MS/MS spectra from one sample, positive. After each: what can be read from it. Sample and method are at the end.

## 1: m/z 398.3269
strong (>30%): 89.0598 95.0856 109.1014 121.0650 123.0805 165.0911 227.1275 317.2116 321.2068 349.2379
Ion C23H44NO4+, likely [M+NH4]+ of C23H40O4; structure open. Confidence 0.75. Elutes at 638 s.
Annotated peaks: m/z 227.1275 C12H19O4+ | m/z 165.0911 C10H13O2+ | m/z 123.0805 C8H11O+ | m/z 121.0650 C8H9O+ | m/z 109.1014 C8H13+ | m/z 95.0856 C7H11+

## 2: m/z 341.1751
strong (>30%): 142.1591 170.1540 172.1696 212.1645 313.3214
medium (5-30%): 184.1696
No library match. Formula: undetermined. Low-mass fragments fit 172.1696 C10H22NO+, 170.1540 C10H20NO+, 142.1591 C9H20N+. Elutes at 627 s.

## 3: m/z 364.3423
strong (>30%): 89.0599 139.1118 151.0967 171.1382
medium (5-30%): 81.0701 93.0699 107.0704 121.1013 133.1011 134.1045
Ion C20H46NO4+, likely [M+NH4]+ of C20H42O4; structure open. A better scan would help confirm this. Confidence 0.70. Elutes at 645 s.
Annotated peaks: m/z 171.1382 C10H19O2+ | m/z 151.0967 C6H15O4+ | m/z 139.1118 C9H15O+ | m/z 133.1011 C10H13+ | m/z 121.1013 C9H13+ | m/z 107.0704 C4H11O3+ | m/z 93.0699 C7H9+ | m/z 81.0701 C6H9+

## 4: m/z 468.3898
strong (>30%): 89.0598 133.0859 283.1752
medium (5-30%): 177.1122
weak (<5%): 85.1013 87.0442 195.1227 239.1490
Ion C24H54NO7+, likely [M+NH4]+ of C24H50O7; structure open. Confidence 0.84. Elutes at 629 s.
Structure candidates for C24H50O7 [M+NH4]+, most likely first: Hexaethylene glycol monododecyl ether, CCCCCCCCCCCCOCCOCCOCCOCCOCCOCCO (0.29) | CCCCCCCCCCC(C)OCCOCCOCCOCCOCCOCCO (in silico) (0.05) | none of these (0.66)
Annotated peaks: m/z 283.1752 C12H27O7+ | m/z 239.1490 C10H23O6+ | m/z 195.1227 C8H19O5+

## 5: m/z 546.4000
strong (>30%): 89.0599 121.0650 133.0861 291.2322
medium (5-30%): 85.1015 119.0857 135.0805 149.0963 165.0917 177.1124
Tentatively CCCCCCCCCc1ccc(OCCOCCOCCOCCOCCOCCOCCO)cc1 or a related isomer (C29H52O8, [M+NH4]+). Confidence 0.52. Elutes at 636 s.
Structure candidates for C29H52O8 [M+NH4]+, most likely first: CCCCCCCCCc1ccc(OCCOCCOCCOCCOCCOCCOCCO)cc1 (0.23) | CCCCCCC(C)(C)c1ccc(OCCOCCOCCOCCOCCOCCOCCO)cc1 (0.11) | CCCCCCCCCc1ccccc1OCCOCCOCCOCCOCCOCCOCCO (0.05) | CCC(C)CCC(CC)c1ccc(OCCOCCOCCOCCOCCOCCOCCO)cc1 (0.04) | none of these (0.57)
Annotated peaks: m/z 291.2322 C19H31O2+ | m/z 165.0917 C10H13O2+ | m/z 149.0963 C10H13O+ | m/z 135.0805 C9H11O+ | m/z 121.0650 C8H9O+ | m/z 119.0857 C9H11+ | m/z 85.1015 C6H13+

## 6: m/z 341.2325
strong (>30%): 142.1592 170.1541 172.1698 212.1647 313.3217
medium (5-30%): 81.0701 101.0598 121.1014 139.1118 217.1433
Tentative composition C19H33O5+. A better scan would help confirm this. Some main peaks are unassigned, so the spectrum may be mixed. Elutes at 631 s.

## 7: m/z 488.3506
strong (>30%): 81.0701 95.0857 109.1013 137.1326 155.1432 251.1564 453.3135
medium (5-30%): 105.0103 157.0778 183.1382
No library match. Tentative formulas, best first: C27H51ClNO4+, score 0.44. Precursor loses H2O + NH3 to 453.3135. Low-mass fragments fit 155.1432 C10H19O+, 137.1326 C10H17+, 109.1013 C8H13+, 95.0857 C7H11+, 81.0701 C6H9+. Elutes at 641 s.

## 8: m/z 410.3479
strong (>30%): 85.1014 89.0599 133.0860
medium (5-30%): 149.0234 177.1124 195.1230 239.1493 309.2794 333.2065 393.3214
Tentatively 2-[2-[2-[2-(2-undecoxyethoxy)ethoxy]ethoxy]ethoxy]ethanol, CCCCCCCCCCCOCCOCCOCCOCCOCCO or a related isomer (C21H44O6, [M+NH4]+). Likely class: Organooxygen compounds. Confidence 0.50. Elutes at 632 s.
Structure candidates for C21H44O6 [M+NH4]+, most likely first: 2-[2-[2-[2-(2-undecoxyethoxy)ethoxy]ethoxy]ethoxy]ethanol, CCCCCCCCCCCOCCOCCOCCOCCOCCO (0.17) | none of these (0.83)
Annotated peaks: m/z 393.3214 C21H45O6+ loss of NH3 | m/z 309.2794 C20H37O2+ | m/z 239.1493 C10H23O6+ | m/z 195.1230 C8H19O5+ | m/z 85.1014 C6H13+

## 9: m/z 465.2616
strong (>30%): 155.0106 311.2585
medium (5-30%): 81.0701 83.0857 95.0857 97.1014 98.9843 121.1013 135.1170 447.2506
Tentative composition C22H42O8P+. Confidence 0.81. Elutes at 632 s.
Annotated peaks: m/z 447.2506 C22H40O7P+ loss of H2O | m/z 311.2585 C19H35O3+ | m/z 155.0106 C3H8O5P+ | m/z 135.1170 C10H15+ | m/z 121.1013 C9H13+ | m/z 98.9843 H4O4P+ | m/z 97.1014 C7H13+ | m/z 95.0857 C7H11+ | m/z 83.0857 C6H11+ | m/z 81.0701 C6H9+

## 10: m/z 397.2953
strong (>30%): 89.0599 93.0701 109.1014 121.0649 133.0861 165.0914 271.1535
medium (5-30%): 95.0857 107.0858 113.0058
Tentative composition C23H41O5+. This ion alone may not settle the call. Confidence 0.77. Elutes at 638 s.
Annotated peaks: m/z 271.1535 C14H23O5+ | m/z 165.0914 C10H13O2+ | m/z 121.0649 C8H9O+ | m/z 109.1014 C8H13+ | m/z 107.0858 C8H11+ | m/z 95.0857 C7H11+ | m/z 93.0701 C7H9+

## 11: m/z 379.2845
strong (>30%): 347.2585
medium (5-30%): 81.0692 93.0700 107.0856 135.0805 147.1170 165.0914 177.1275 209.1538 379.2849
Ion C23H39O4+, likely [M+H]+ of C23H38O4; structure open. Confidence 0.85. Elutes at 649 s.
Annotated peaks: m/z 379.2849 precursor | m/z 347.2585 C22H35O3+ loss of CH4O | m/z 209.1538 C13H21O2+ | m/z 177.1275 C12H17O+ | m/z 165.0914 C10H13O2+ | m/z 147.1170 C11H15+ | m/z 135.0805 C9H11O+ | m/z 107.0856 C8H11+ | m/z 93.0700 C7H9+ | m/z 81.0692 C6H9+

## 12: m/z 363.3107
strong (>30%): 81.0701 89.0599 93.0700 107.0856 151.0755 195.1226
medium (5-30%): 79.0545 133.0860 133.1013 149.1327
Tentatively 3,6,9,12-Tetraoxatetracosan-1-ol, CCCCCCCCCCCCOCCOCCOCCOCCO or a related isomer (C20H42O5, [M+H]+). Confidence 0.55. Elutes at 644 s.
Annotated peaks: m/z 195.1226 C8H19O5+ | m/z 149.1327 C11H17+ | m/z 133.1013 C10H13+ | m/z 107.0856 C8H11+ | m/z 93.0700 C7H9+ | m/z 81.0701 C6H9+ | m/z 79.0545 C6H7+

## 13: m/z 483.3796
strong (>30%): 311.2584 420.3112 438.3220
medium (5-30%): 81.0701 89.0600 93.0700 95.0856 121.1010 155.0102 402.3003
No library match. Tentative formulas, best first: C27H51N2O5+, score 0.81. Under C27H51N2O5+: main product ions: 438.3220 C25H44NO5+, 420.3112 C25H42NO4+, 402.3003 C25H40NO3+, 311.2584 C19H35O3+, 121.1010 C9H13+, 95.0856 C7H11+, 93.0700 C7H9+, 81.0701 C6H9+. Precursor loses C2H7N to 438.3220. Elutes at 644 s.

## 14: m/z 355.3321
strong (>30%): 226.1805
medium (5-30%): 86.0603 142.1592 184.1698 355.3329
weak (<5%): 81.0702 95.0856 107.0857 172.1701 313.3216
Ion C21H43N2O2+, likely [M+H]+ of C21H42N2O2; structure open. Likely class: Carboxylic acids and derivatives. Confidence 0.89. Elutes at 629 s.
Annotated peaks: m/z 355.3329 precursor | m/z 226.1805 C13H24NO2+ | m/z 184.1698 C11H22NO+ | m/z 172.1701 C10H22NO+ | m/z 142.1592 C9H20N+ | m/z 86.0603 C4H8NO+

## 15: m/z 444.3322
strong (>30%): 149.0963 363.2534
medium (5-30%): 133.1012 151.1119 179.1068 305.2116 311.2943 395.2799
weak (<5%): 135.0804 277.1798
Ion C24H46NO6+, likely [M+NH4]+ of C24H42O6; structure open. Confidence 0.85. Elutes at 648 s.
Annotated peaks: m/z 395.2799 C23H39O5+ loss of CH7NO | m/z 363.2534 C22H35O4+ loss of C2H11NO2 | m/z 311.2943 C20H39O2+ | m/z 179.1068 C11H15O2+ | m/z 151.1119 C10H15O+ | m/z 149.0963 C10H13O+ | m/z 133.1012 C10H13+

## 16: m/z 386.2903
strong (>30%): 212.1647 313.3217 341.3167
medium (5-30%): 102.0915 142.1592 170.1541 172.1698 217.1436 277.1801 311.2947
Tentative composition C21H40NO5+. A better scan would help confirm this. Confidence 0.89. Elutes at 629 s.
Annotated peaks: m/z 311.2947 C20H39O2+ loss of CHNO3 | m/z 217.1436 C11H21O4+ | m/z 212.1647 C12H22NO2+ | m/z 172.1698 C10H22NO+ | m/z 170.1541 C10H20NO+

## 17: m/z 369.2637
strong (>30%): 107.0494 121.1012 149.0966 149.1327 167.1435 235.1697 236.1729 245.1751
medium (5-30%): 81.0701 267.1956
Ion C21H37O5+, likely [M+H]+ of C21H36O5; structure open. Confidence 0.80. Elutes at 650 s.
Annotated peaks: m/z 267.1956 C16H27O3+ | m/z 245.1751 C13H25O4+ | m/z 235.1697 C15H23O2+ | m/z 167.1435 C11H19O+ | m/z 149.1327 C11H17+ | m/z 149.0966 C10H13O+ | m/z 121.1012 C9H13+ | m/z 107.0494 C7H7O+ | m/z 81.0701 C6H9+

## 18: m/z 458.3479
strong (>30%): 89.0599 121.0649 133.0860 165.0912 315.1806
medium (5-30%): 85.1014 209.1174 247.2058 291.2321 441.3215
Tentatively CCCCCCCCCc1ccc(OCCOCCOCCOCCOCCO)cc1 or a related isomer (C25H44O6, [M+NH4]+). Likely class: Benzene and substituted derivatives. Confidence 0.51. Elutes at 637 s.
Structure candidates for C25H44O6 [M+NH4]+, most likely first: CCCCCCC(C)(C)c1ccc(OCCOCCOCCOCCOCCO)cc1 (0.28) | CCCCCCCCCc1ccc(OCCOCCOCCOCCOCCO)cc1 (0.14) | none of these (0.58)
Annotated peaks: m/z 441.3215 C25H45O6+ loss of NH3 | m/z 315.1806 C16H27O6+ | m/z 247.2058 C17H27O+ | m/z 209.1174 C12H17O3+ | m/z 165.0912 C10H13O2+ | m/z 121.0649 C8H9O+ | m/z 85.1014 C6H13+

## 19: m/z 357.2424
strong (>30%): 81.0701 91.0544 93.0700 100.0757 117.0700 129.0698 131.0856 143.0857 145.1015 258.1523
Tentative composition C23H33O3+. Confidence 0.75. Elutes at 647 s.
Annotated peaks: m/z 145.1015 C11H13+ | m/z 143.0857 C11H11+ | m/z 131.0856 C10H11+ | m/z 129.0698 C10H9+ | m/z 117.0700 C9H9+ | m/z 93.0700 C7H9+ | m/z 91.0544 C7H7+ | m/z 81.0701 C6H9+

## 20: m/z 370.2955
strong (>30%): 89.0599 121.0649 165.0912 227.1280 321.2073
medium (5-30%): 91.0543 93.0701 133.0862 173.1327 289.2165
Ion C21H40NO4+, likely [M+NH4]+ of C21H36O4; structure open. Confidence 0.90. Elutes at 643 s.
Annotated peaks: m/z 289.2165 C19H29O2+ loss of C2H11NO2 | m/z 227.1280 C12H19O4+ | m/z 173.1327 C13H17+ | m/z 165.0912 C10H13O2+ | m/z 121.0649 C8H9O+ | m/z 93.0701 C7H9+ | m/z 91.0543 C7H7+

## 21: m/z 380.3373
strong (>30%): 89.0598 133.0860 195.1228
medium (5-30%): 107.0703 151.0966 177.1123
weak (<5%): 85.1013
Tentatively 3,6,9,12-Tetraoxatetracosan-1-ol, CCCCCCCCCCCCOCCOCCOCCOCCO or a related isomer (C20H42O5, [M+NH4]+). Confidence 0.69. Elutes at 633 s.
Structure candidates for C20H42O5 [M+NH4]+, most likely first: 3,6,9,12-Tetraoxatetracosan-1-ol, CCCCCCCCCCCCOCCOCCOCCOCCO (0.69) | 2-[2-[2-(2-dodecan-2-yloxyethoxy)ethoxy]ethoxy]ethanol, CCCCCCCCCCC(C)OCCOCCOCCOCCO (0.09) | 2-[2-[2-(2-dodecan-3-yloxyethoxy)ethoxy]ethoxy]ethanol, CCCCCCCCCC(CC)OCCOCCOCCOCCO (0.06) | none of these (0.16)
Annotated peaks: m/z 195.1228 C8H19O5+ | m/z 151.0966 C6H15O4+ | m/z 107.0703 C4H11O3+

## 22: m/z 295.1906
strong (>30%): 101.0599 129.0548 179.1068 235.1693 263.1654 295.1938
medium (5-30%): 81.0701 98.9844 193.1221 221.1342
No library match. Formula: undetermined. Precursor loses CH4O to 263.1654, C2H4O2 to 235.1693. Low-mass fragments fit 129.0548 C6H9O3+, 101.0599 C5H9O2+, 81.0701 C6H9+. Elutes at 639 s.

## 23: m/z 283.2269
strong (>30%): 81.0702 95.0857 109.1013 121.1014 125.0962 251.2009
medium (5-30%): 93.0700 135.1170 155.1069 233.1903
A weak lead: FA 16:2;O methyl ester, C17H30O3, [M+H]+. Confidence 0.83. Elutes at 643 s.
Annotated peaks: m/z 251.2009 C16H27O2+ loss of CH4O | m/z 233.1903 C16H25O+ loss of CH6O2 | m/z 155.1069 C9H15O2+ | m/z 135.1170 C10H15+ | m/z 125.0962 C8H13O+ | m/z 121.1014 C9H13+ | m/z 109.1013 C8H13+ | m/z 95.0857 C7H11+ | m/z 93.0700 C7H9+ | m/z 81.0702 C6H9+

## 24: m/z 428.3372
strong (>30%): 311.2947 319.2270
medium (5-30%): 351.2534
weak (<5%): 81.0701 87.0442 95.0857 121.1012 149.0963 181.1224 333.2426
Tentative composition C24H46NO5+. Confidence 0.67. Elutes at 631 s.
Annotated peaks: m/z 351.2534 C21H35O4+ loss of C3H11NO | m/z 311.2947 C20H39O2+ | m/z 149.0963 C10H13O+

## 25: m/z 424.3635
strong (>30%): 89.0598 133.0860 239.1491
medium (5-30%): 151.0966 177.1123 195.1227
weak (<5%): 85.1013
Likely Laureth-5, CCCCCCCCCCCCOCCOCCOCCOCCOCCO or a close isomer (C22H46O6, [M+NH4]+). Likely class: Organooxygen compounds. Confidence 0.78. Elutes at 631 s.
Structure candidates for C22H46O6 [M+NH4]+, most likely first: Laureth-5, CCCCCCCCCCCCOCCOCCOCCOCCOCCO (0.49) | CCCCCCCCCCC(C)OCCOCCOCCOCCOCCO (0.17) | CCCCCCCCCC(CC)OCCOCCOCCOCCOCCO (0.09) | CCCCCCCC(CCCC)OCCOCCOCCOCCOCCO (0.04) | none of these (0.21)
Annotated peaks: m/z 239.1491 C10H23O6+ | m/z 195.1227 C8H19O5+ | m/z 151.0966 C6H15O4+

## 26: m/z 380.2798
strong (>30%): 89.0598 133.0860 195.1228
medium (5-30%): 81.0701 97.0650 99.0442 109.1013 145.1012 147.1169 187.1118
Ion C22H38NO4+, likely [M+NH4]+ of C22H34O4; structure open. Confidence 0.86. Elutes at 635 s.
Annotated peaks: m/z 187.1118 C13H15O+ | m/z 147.1169 C11H15+ | m/z 145.1012 C11H13+ | m/z 109.1013 C8H13+ | m/z 99.0442 C5H7O2+ | m/z 97.0650 C6H9O+ | m/z 81.0701 C6H9+

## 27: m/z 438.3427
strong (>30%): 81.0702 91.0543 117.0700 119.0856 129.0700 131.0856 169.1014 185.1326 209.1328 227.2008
Tentatively CCCCCCCCCCCC(=O)OCCOCCOCCOCCOCCO or a related isomer (C22H44O7, [M+NH4]+). A better scan would help confirm this. Confidence 0.50. Elutes at 632 s.
Structure candidates for C22H44O7 [M+NH4]+, most likely first: CCCCCCCCCCCC(=O)OCCOCCOCCOCCOCCO (0.35) | none of these (0.65)
Annotated peaks: m/z 227.2008 C14H27O2+ | m/z 209.1328 C16H17+ | m/z 185.1326 C14H17+ | m/z 169.1014 C13H13+ | m/z 131.0856 C10H11+ | m/z 129.0700 C10H9+ | m/z 119.0856 C9H11+ | m/z 117.0700 C9H9+ | m/z 91.0543 C7H7+ | m/z 81.0702 C6H9+

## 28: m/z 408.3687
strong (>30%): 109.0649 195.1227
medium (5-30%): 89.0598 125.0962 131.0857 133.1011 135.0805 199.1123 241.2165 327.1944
Ion C22H50NO5+, likely [M+NH4]+ of C22H46O5; structure open. A better scan would help confirm this. Confidence 0.84. Elutes at 645 s.
Structure candidates for C22H46O5 [M+NH4]+, most likely first: 2-[2-[2-(2-tetradecoxyethoxy)ethoxy]ethoxy]ethanol, CCCCCCCCCCCCCCOCCOCCOCCOCCO (0.27) | none of these (0.73)
Annotated peaks: m/z 195.1227 C8H19O5+ | m/z 135.0805 C9H11O+ | m/z 133.1011 C10H13+ | m/z 131.0857 C10H11+ | m/z 125.0962 C8H13O+ | m/z 109.0649 C7H9O+

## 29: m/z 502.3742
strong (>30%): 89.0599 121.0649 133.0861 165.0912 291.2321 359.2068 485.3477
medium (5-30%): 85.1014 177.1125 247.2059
Tentatively CCCCCCCCCc1ccc(OCCOCCOCCOCCOCCOCCO)cc1 or a related isomer (C27H48O7, [M+NH4]+). Confidence 0.51. Elutes at 635 s.
Structure candidates for C27H48O7 [M+NH4]+, most likely first: CCCCCCC(C)(C)c1ccc(OCCOCCOCCOCCOCCOCCO)cc1 (0.21) | CCCCCCCCCc1ccc(OCCOCCOCCOCCOCCOCCO)cc1 (0.14) | none of these (0.65)
Annotated peaks: m/z 485.3477 C27H49O7+ loss of NH3 | m/z 359.2068 C18H31O7+ | m/z 247.2059 C17H27O+ | m/z 165.0912 C10H13O2+ | m/z 121.0649 C8H9O+ | m/z 85.1014 C6H13+

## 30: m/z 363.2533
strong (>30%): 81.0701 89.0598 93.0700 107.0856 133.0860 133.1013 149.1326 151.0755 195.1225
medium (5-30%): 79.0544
Ion C22H35O4+, likely [M+H]+ of C22H34O4; structure open. Confidence 0.87. Elutes at 644 s.
Annotated peaks: m/z 151.0755 C9H11O2+ | m/z 149.1326 C11H17+ | m/z 133.1013 C10H13+ | m/z 107.0856 C8H11+ | m/z 93.0700 C7H9+ | m/z 81.0701 C6H9+ | m/z 79.0544 C6H7+

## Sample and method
Source given for the study: Ocean Environmental Samples
Instrument: Q Exactive
Method: Q Exactive
Dataset: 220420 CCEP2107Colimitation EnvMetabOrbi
Keywords: Ocean
MassIVE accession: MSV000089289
